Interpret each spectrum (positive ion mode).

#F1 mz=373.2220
81.0704 <6> "C6H9+"
83.0498 <4> "C5H7O+"
83.0861 <3>
85.0290 <4> "C4H5O2+"
85.0653 <2>
93.0702 <3>
95.0860 <17> "C7H11+"
99.0808 <3>
105.0702 <4>
107.0859 <12> "C8H11+"
109.0651 <4> "C7H9O+"
109.1015 <72> "C8H13+"
110.1048 <7>
111.0807 <2>
119.0858 <36> "C9H11+"
120.0891 <4>
121.1014 <10> "C9H13+"
123.0806 <9> "C8H11O+"
123.1170 <7> "C9H15+"
133.1013 <18> "C10H13+"
134.1048 <3>
135.1169 <100> "C10H15+"
136.1202 <13>
137.0961 <14> "C9H13O+"
139.1117 <2>
149.1325 <6> "C11H17+"
151.1119 <6> "C10H15O+"
151.1482 <10> "C11H19+"
165.1635 <3>
175.1481 <56> "C13H19+"
176.1515 <9>
188.0343 <3>
193.1588 <67> "C13H21O+"
194.1620 <12>
211.1692 <56> "C13H23O2+"
212.1726 <11>
Assignment: C19H33O7+; most likely C19H32O7 as [M+H]+. No structure assigned. Class: Fatty Acyls. Observed at 2.7 min.
Possible structures for C19H32O7 [M+H]+ (probability): CC1=CC(=O)CC(C)(C)C1CCC(C)OC1OC(CO)C(O)C(O)C1O: 12% | none of these: 88%

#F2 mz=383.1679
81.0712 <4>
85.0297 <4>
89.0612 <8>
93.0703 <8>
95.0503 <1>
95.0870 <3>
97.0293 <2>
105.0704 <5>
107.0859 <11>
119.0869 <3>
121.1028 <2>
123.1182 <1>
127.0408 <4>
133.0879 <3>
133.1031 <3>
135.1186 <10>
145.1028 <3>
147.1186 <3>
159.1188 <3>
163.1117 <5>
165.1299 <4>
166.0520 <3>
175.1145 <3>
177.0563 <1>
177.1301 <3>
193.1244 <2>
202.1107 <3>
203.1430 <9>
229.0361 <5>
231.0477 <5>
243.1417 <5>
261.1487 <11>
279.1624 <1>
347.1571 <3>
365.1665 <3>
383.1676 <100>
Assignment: Ion formula probably C17H28NaO8+. This scan alone may not settle the call. Observed at 2.7 min.

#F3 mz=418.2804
81.0712 <3>
83.0505 <3>
85.0299 <5>
87.0454 <3>
93.0714 <4>
95.0859 <9> "C7H11+"
105.0714 <4>
107.0860 <10> "C8H11+"
109.0664 <3>
109.1015 <38> "C8H13+"
110.1062 <4>
119.0858 <21> "C9H11+"
120.0908 <3>
121.1028 <7>
123.0822 <5>
123.1186 <4>
127.0406 <4>
133.1013 <10> "C10H13+"
135.1169 <59> "C10H15+"
136.1203 <8>
137.0961 <7> "C9H13O+"
149.1346 <5>
151.1483 <6> "C11H19+"
167.0719 <3>
175.1481 <37> "C13H19+"
176.1539 <6>
185.1322 <6> "C14H17+"
191.1455 <3>
193.1588 <54> "C13H21O+"
194.1619 <10>
209.1566 <3>
211.1692 <100> "C13H23O2+"
212.1725 <18>
217.0893 <3>
315.0912 <3>
330.1156 <6>
Assignment: C21H40NO7+; most likely C21H36O7 as [M+NH4]+. No structure assigned. Observed at 2.7 min.

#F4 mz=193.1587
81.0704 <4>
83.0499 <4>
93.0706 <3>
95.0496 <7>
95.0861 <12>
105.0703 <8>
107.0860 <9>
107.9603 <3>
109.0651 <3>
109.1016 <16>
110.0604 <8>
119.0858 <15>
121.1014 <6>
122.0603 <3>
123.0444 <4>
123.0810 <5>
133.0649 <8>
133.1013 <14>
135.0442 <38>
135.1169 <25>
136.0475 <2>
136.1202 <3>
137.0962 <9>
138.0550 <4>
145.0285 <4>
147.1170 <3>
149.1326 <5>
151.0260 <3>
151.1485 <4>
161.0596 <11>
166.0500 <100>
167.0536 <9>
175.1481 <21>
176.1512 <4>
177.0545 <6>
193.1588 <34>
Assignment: Composition C13H21O+; not identified further. Possibly formed in the source. Some main peaks are unassigned, so the spectrum may be mixed. Observed at 2.7 min.

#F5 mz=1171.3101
85.0290 <13> "C4H5O2+"
129.0546 <4> "C6H9O3+"
287.0551 <10> "C15H11O6+"
299.0548 <56> "C16H11O6+"
300.0582 <9>
311.0545 <8> "C17H11O6+"
313.0702 <4> "C17H13O6+"
323.0550 <8> "C18H11O6+"
325.0700 <8> "C18H13O6+"
327.0496 <6> "C17H11O7+"
329.0656 <12> "C17H13O7+"
330.0703 <3>
339.0490 <3>
339.0865 <8> "C19H15O6+"
341.0648 <3>
349.0714 <2>
351.0498 <4>
353.0653 <10> "C19H13O7+"
354.0671 <3>
367.0813 <26> "C20H15O7+"
368.0828 <5>
369.0605 <8> "C19H13O8+"
377.0664 <3>
385.0918 <6> "C20H17O8+"
395.0761 <49> "C21H15O8+"
396.0795 <12>
413.0866 <76> "C21H17O9+"
414.0903 <18>
431.0971 <100> "C21H19O10+"
432.1008 <23>
433.1048 <3>
449.1077 <57> "C21H21O11+"
450.1112 <14>
577.1500 <2>
Assignment: Ion formula probably C54H59O29+. This ion alone may not settle the call. Observed at 2.8 min.

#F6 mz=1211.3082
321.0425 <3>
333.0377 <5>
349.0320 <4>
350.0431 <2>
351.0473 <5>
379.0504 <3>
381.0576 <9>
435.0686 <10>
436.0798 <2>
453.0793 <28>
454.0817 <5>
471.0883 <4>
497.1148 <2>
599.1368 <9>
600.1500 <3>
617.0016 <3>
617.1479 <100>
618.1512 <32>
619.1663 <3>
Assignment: Composition C54H60NaO30+; not identified further. Some main peaks are unassigned, so the spectrum may be mixed. Observed at 2.8 min.

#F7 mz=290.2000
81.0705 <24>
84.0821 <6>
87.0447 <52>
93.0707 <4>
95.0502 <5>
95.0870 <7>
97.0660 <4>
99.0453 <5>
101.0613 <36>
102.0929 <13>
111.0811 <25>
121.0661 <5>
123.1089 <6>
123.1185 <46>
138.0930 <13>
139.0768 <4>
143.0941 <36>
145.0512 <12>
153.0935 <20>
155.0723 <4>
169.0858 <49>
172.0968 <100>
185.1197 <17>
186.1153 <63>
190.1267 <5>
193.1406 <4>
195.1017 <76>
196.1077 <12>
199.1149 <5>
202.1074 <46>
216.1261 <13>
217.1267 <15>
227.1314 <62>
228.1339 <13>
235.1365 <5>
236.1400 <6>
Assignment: By mass alone: 111.0811 C7H11O+, 87.0447 C4H7O2+, 81.0705 C6H9+. Observed at 2.8 min.

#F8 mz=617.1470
85.0291 <3> "C4H5O2+"
308.0291 <2>
309.0354 <2>
321.0366 <10> "C16H10NaO6+"
322.0423 <3>
333.0367 <11> "C17H10NaO6+"
334.0409 <2>
349.0317 <11> "C17H10NaO7+"
350.0382 <4>
351.0474 <9> "C17H12NaO7+"
352.0523 <2>
363.0468 <2>
379.0424 <6> "C18H12NaO8+"
380.0464 <2>
381.0580 <15> "C18H14NaO8+"
382.0610 <3>
409.0523 <2> "C19H14NaO9+"
410.0554 <1>
417.0602 <2>
435.0687 <17> "C21H16NaO9+"
436.0717 <5>
437.0769 <1>
453.0792 <47> "C21H18NaO10+"
454.0826 <14>
455.0856 <2>
471.0898 <9> "C21H20NaO11+"
472.0903 <2>
497.1057 <4> "C23H22NaO11+"
498.1097 <1>
527.1134 <2>
599.1370 <16> "C27H28NaO14+"
600.1415 <5>
617.1479 <100> "C27H30NaO15+ precursor"
Assignment: Likely 2''-O-rhamnosylisoorietin, CC1OC(OC2C(c3c(O)cc4oc(-c5ccc(O)c(O)c5)cc(=O)c4c3O)OC(CO)C(O)C2O)C(O)C(O)C1O or a close isomer (C27H30O15, [M+Na]+). Observed at 2.8 min.
Possible structures for C27H30O15 [M+Na]+ (probability): 2''-O-rhamnosylisoorietin, CC1OC(OC2C(c3c(O)cc4oc(-c5ccc(O)c(O)c5)cc(=O)c4c3O)OC(CO)C(O)C2O)C(O)C(O)C1O: 33% | Orientin 2''-O-rhamnoside, CC1OC(OC2C(c3c(O)cc(O)c4c(=O)cc(-c5ccc(O)c(O)c5)oc34)OC(CO)C(O)C2O)C(O)C(O)C1O: 4% | none of these: 63%

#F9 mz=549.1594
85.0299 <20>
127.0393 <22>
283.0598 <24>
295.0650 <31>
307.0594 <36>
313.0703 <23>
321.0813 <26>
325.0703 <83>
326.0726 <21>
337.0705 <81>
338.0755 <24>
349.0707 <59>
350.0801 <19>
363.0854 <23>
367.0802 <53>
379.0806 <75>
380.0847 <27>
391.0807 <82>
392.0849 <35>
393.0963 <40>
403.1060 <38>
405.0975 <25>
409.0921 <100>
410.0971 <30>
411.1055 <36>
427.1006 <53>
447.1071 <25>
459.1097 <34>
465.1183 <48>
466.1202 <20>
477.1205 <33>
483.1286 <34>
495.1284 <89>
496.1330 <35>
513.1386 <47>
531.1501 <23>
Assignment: C26H29O13+; most likely C26H28O13 as [M+H]+. No structure assigned. Observed at 2.8 min.

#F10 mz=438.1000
81.0710 <4>
85.0296 <4>
105.0196 <2>
107.0865 <4> "C8H11+"
111.0067 <3>
126.0304 <2>
127.0402 <3>
133.1030 <11>
135.1181 <3>
137.0975 <3>
141.0542 <12> "C7H9O3+"
153.0173 <3>
153.1274 <12> "C10H17O+"
154.1329 <10>
155.0332 <3>
155.1448 <3>
156.0409 <3>
169.0472 <100> "C6H10NaO4+"
170.0520 <6>
184.0750 <3>
185.0421 <14> "C6H10NaO5+"
191.1460 <9>
197.0449 <3>
203.0545 <3>
204.1037 <2>
213.0375 <14> "C7H10NaO6+"
214.0468 <3>
216.0296 <4>
231.0502 <2>
259.0458 <3>
407.0823 <46> "C16H18NNaO10+•"
408.0866 <14>
Assignment: C17H21NNaO11+; most likely C17H21NO11 as [M+Na]+. No structure assigned. This ion alone may not settle the call. Observed at 2.9 min.

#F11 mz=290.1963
81.0705 <8> "C6H9+"
87.0446 <13> "C4H7O2+"
91.0556 <3>
95.0505 <4>
101.0602 <8> "C5H9O2+"
107.0861 <6> "C8H11+"
109.0665 <4>
109.1027 <3>
111.0807 <20> "C7H11O+"
123.1185 <10>
135.0817 <2>
143.0960 <10>
145.0515 <4>
153.0912 <15> "C9H13O2+"
167.1082 <2>
169.0860 <67>
170.0898 <7>
172.0970 <18> "C8H14NO3+"
185.1174 <19> "C10H17O3+"
186.1155 <11>
195.0771 <3>
195.1017 <100> "C11H15O3+"
196.1052 <13>
202.1105 <10>
209.1184 <2>
216.1251 <2>
227.1069 <4>
227.1277 <81> "C12H19O4+"
228.1316 <14>
Assignment: Ion formula probably C14H28NO5+. Observed at 2.9 min.

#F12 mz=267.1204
81.0714 <1>
87.0446 <3> "C4H7O2+"
101.0601 <2> "C5H9O2+"
102.0925 <1>
123.1171 <3> "C9H15+"
143.0963 <1>
145.0508 <1>
160.1140 <1>
172.0993 <3>
175.0059 <8>
186.1124 <4>
192.1412 <1>
193.0167 <3>
193.0864 <3> "C11H13O3+"
202.1074 <2>
209.0785 <25> "C9H14NaO4+"
210.0851 <3>
220.1364 <1>
235.0981 <2>
249.1097 <5> "C12H18NaO4+"
267.1201 <100> "C12H20NaO5+ precursor"
Assignment: Ion formula probably C12H20NaO5+. This scan alone may not settle the call. Observed at 2.9 min.

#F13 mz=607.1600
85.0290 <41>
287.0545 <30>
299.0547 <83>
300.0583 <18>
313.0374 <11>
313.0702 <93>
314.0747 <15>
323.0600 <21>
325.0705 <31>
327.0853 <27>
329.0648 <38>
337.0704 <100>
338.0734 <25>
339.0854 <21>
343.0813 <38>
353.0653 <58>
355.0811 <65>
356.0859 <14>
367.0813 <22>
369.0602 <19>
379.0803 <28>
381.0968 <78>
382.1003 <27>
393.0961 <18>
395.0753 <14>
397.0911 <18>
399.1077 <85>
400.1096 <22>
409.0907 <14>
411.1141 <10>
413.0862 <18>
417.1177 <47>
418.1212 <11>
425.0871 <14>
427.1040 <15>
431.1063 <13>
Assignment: Formula candidates: C35H27O10+, score 0.54. If right, neutral C35H26O10, [M+H]+. Assuming C35H27O10+: peaks explained: 427.1040 C22H19O9+, 425.0871 C22H17O9+, 413.0862 C21H17O9+, 399.1077 C21H19O8+, 397.0911 C21H17O8+, 395.0753 C21H15O8+, 393.0961 C22H17O7+, 381.0968 C21H17O7+, 379.0803 C21H15O7+, 369.0602 C19H13O8+, 367.0813 C20H15O7+, 355.0811 C19H15O7+, 353.0653 C19H13O7+, 343.0813 C18H15O7+, 339.0854 C19H15O6+, 337.0704 C19H13O6+, 329.0648 C17H13O7+, 325.0705 C18H13O6+, 313.0702 C17H13O6+, 299.0547 C16H11O6+, 287.0545 C15H11O6+, 85.0290 C4H5O2+. Observed at 2.9 min.

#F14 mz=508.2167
93.0351 <2>
93.0714 <2>
103.0558 <3>
106.0429 <4>
121.0650 <9> "C8H9O+"
125.0597 <4>
131.0493 <6> "C9H7O+"
148.0538 <13>
149.0598 <22> "C9H9O2+"
150.0652 <2>
153.0928 <3>
162.0311 <7>
163.0409 <3>
163.0754 <5> "C10H11O2+"
167.0704 <3>
177.0545 <23> "C10H9O3+"
178.0606 <2>
181.0860 <9> "C10H13O3+"
182.0950 <2>
191.0703 <28> "C11H11O3+"
192.0778 <4>
209.0808 <32> "C11H13O4+"
210.0866 <6>
223.0632 <2>
237.0425 <3>
237.0756 <100> "C12H13O5+"
238.0792 <17>
385.0303 <3>
403.0335 <7>
Assignment: C25H34NO10+; most likely C25H30O10 as [M+NH4]+. No structure assigned. Observed at 2.9 min.

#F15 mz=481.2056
81.0341 <3> "C5H5O+"
81.0705 <2> "C6H9+"
83.0860 <2>
85.0290 <15> "C4H5O2+"
87.0082 <7> "C3H3O3+"
95.0860 <5> "C7H11+"
97.0288 <7> "C5H5O2+"
97.1015 <2>
99.0445 <2> "C5H7O2+"
105.0186 <22> "C3H5O4+"
109.0287 <6> "C6H5O2+"
109.1015 <9> "C8H13+"
123.1170 <10> "C9H15+"
124.1201 <2>
127.0391 <19> "C6H7O3+"
128.0426 <3>
137.1324 <4> "C10H17+"
145.0495 <7> "C6H9O4+"
159.0285 <2> "C6H7O5+"
179.1795 <11> "C13H23+"
180.1821 <3>
197.1899 <7> "C13H25O+"
198.1935 <2>
231.0498 <8> "C9H11O7+"
232.0531 <2>
233.1510 <9> "C13H22NaO2+"
249.0602 <4> "C9H13O8+"
271.0422 <3> "C9H12NaO8+"
275.1608 <3>
377.1929 <3> "C19H30NaO6+"
395.2037 <20> "C19H32NaO7+"
396.2075 <5>
419.2041 <4> "C21H32NaO7+"
437.2143 <52> "C21H34NaO8+"
438.2179 <15>
481.2043 <100> "C22H34NaO10+ precursor"
Assignment: C22H34NaO10+; most likely C22H34O10 as [M+Na]+. No structure assigned. Observed at 3.0 min.

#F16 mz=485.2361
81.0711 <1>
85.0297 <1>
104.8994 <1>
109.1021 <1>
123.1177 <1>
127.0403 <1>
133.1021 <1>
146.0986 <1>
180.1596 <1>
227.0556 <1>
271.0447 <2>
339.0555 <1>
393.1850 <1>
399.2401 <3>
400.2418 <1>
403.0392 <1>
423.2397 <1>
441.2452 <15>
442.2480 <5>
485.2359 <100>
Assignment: By mass alone: 133.1021 C10H13+, 123.1177 C9H15+, 109.1021 C8H13+. Observed at 3.0 min.

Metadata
Source: Zea mays
MS platform: Q-Exactive
Health: infected
Method: Q-Exactive LC-MS/MS
Study: 3D-Maize I
